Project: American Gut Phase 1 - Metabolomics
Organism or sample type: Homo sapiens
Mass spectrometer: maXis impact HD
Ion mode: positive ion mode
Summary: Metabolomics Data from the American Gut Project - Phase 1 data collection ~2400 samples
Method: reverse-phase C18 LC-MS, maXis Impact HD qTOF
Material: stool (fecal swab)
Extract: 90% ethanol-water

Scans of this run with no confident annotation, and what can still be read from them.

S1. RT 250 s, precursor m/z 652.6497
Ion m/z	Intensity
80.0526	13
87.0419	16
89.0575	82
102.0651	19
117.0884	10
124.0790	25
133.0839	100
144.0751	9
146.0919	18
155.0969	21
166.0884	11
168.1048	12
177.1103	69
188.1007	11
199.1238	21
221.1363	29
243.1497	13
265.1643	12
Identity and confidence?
Low-mass fragments fit 146.0919 C5H12N3O2+, 102.0651 C3H8N3O+. No confident formula. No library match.

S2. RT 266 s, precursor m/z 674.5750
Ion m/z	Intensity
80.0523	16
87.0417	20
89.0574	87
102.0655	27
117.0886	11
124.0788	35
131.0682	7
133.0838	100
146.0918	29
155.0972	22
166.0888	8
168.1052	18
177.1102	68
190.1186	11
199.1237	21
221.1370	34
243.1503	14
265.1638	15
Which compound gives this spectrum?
Low-mass fragments fit 146.0918 C5H12N3O2+, 102.0655 C3H8N3O+. No confident formula. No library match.

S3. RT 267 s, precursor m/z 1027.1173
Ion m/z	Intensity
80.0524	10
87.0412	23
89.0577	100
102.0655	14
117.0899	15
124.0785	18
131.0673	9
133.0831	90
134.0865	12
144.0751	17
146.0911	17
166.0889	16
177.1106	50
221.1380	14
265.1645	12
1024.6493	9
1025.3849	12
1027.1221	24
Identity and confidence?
Low-mass fragments fit 146.0911 C5H12N3O2+, 102.0655 C3H8N3O+. No confident formula. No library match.

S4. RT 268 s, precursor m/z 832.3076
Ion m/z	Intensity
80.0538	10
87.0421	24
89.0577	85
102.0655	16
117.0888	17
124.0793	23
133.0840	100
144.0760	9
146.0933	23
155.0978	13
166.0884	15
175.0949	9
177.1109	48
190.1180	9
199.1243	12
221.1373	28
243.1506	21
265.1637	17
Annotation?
Low-mass fragments fit 144.0760 C5H10N3O2+, 102.0655 C3H8N3O+. No confident formula. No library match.

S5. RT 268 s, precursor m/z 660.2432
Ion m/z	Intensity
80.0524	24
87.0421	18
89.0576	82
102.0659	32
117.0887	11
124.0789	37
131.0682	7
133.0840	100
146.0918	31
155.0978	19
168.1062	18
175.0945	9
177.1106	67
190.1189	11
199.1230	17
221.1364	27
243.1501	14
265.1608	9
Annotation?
Low-mass fragments fit 146.0918 C5H12N3O2+. No confident formula. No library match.

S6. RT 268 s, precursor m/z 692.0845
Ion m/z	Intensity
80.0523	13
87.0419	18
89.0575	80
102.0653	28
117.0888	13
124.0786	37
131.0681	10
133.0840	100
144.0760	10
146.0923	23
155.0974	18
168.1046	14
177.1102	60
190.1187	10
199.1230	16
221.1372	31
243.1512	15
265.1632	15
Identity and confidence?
Low-mass fragments fit 144.0760 C5H10N3O2+, 102.0653 C3H8N3O+. No confident formula. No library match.

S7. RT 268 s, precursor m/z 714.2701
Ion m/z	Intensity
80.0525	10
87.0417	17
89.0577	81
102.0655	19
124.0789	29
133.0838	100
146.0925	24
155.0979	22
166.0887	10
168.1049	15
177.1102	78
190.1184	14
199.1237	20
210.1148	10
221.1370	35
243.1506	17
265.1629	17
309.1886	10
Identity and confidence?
Low-mass fragments fit 102.0655 C3H8N3O+. No confident formula. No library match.

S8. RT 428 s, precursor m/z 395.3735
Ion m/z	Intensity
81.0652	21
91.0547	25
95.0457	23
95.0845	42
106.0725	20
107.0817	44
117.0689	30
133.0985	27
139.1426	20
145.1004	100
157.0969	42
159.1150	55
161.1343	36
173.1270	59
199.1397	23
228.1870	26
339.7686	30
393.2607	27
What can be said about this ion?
Low-mass fragments fit 145.1004 C11H13+, 117.0689 C9H9+, 95.0845 C7H11+, 91.0547 C7H7+. Often a marker: 91.0547 (benzyl or tropylium); isomers are possible. No confident formula. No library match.
